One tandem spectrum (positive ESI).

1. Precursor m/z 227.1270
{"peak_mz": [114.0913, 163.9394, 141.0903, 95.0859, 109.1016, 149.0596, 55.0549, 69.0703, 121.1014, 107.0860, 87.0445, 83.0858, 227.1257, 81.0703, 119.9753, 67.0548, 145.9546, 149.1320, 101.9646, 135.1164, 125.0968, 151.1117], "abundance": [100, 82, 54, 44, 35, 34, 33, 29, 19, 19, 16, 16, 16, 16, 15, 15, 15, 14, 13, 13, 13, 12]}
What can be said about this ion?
Ion formula probably C12H19O4+. A better scan would help confirm this. (p = 0.84). Elutes at 9.3 min.
Annotated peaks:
55.0549: C4H7+
67.0548: C5H7+
69.0703: C5H9+
81.0703: C6H9+
83.0858: C6H11+
87.0445: C4H7O2+
95.0859: C7H11+
107.0860: C8H11+
109.1016: C8H13+
121.1014: C9H13+
125.0968: C8H13O+
135.1164: C10H15+
141.0903: C8H13O2+
149.0596: C9H9O2+
149.1320: C11H17+
151.1117: C10H15O+
227.1257: precursor
Ranked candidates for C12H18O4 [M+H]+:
CCCCOC(=O)C1=CC(=O)CC(C)(C)O1, p=18%
fujikurin D, CCC(C)C(O)=C1C(=O)OC(C)C(C)C1=O, p=13%
CCC(C)C(=O)C1=C(O)C(C)C(C)OC1=O, p=5%
not listed, p=64%

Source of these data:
Organisms in the study include: Bacteria, Fungi
MS platform: Q Exactive Plus
Preparation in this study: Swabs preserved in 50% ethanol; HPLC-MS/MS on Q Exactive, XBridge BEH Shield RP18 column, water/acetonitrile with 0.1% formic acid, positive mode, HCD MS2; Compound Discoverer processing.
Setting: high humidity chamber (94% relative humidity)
Material: building material coupon swab
Title: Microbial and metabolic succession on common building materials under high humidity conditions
Keywords: metabolomics, built environment
Repository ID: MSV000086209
